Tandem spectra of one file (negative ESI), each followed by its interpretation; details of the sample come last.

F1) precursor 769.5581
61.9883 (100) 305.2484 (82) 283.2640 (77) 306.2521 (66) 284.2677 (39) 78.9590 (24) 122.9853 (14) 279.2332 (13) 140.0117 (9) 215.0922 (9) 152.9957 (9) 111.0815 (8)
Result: The ion is C43H79NO8P-. What was isolated is the M+1 isotope of that ion. CE 27.5.

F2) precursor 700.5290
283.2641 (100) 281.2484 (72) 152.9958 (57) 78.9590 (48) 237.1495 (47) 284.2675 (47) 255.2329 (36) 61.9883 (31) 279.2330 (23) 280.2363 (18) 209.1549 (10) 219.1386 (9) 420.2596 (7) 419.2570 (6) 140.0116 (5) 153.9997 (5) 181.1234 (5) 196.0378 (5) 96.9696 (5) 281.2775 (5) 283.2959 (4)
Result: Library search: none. Formula candidates: C39H75NO7P- 0.88. Under C39H75NO7P-: fragment formulas: 419.2570 C21H40O6P-, 283.2641 C18H35O2-, 281.2484 C18H33O2-, 279.2330 C18H31O2-, 237.1495 C14H21O3-, 219.1386 C14H19O2-, 209.1549 C13H21O2-, 196.0378 C5H11NO5P-, 181.1234 C11H17O2-, 140.0116 C2H7NO4P-, 96.9696 H2O4P-, 78.9590 O3P-. CE 27.5.

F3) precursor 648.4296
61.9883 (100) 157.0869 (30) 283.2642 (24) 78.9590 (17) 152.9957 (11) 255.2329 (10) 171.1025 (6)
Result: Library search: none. No formula scored well. CE 27.5.

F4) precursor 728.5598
281.2485 (100) [C18H33O2-] 61.9883 (68) 78.9590 (16) [O3P-] 283.2640 (15) [C18H35O2-] 152.9962 (10)
Result: Best ion formula, uncertain: C41H79NO7P-. Class: Glycerophospholipids. CE 27.5.

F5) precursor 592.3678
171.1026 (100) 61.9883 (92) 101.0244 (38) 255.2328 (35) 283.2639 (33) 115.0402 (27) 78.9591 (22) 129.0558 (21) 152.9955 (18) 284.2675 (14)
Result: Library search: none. No formula scored well. CE 27.5.

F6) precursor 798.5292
61.9883 (100) 78.9590 (24) [O3P-] 303.2325 (24) [C20H31O2-] 283.2643 (17) [C18H35O2-] 279.2327 (14) [C18H31O2-] 152.9959 (12) 297.2433 (10) [C18H33O3-] 115.0399 (7) [C5H7O3-]
Result: Best ion formula, uncertain: C43H77NO10P-. Class: Glycerophospholipids. CE 27.5.

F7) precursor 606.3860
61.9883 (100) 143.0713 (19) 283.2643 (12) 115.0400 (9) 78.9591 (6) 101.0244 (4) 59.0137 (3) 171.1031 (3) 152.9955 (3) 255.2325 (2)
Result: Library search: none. No formula scored well. CE 27.5.

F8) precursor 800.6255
61.9883 (100) 283.2645 (11) [C18H35O2-] 89.0244 (10) [C3H5O3-] 279.2332 (9) [C18H31O2-] 101.0245 (8) [C4H5O3-] 78.9590 (8) 71.0138 (8) [C3H3O2-] 152.9960 (7) 59.0137 (7) [C2H3O2-]
Result: Best ion formula, uncertain: C45H86NO10-. CE 27.5.
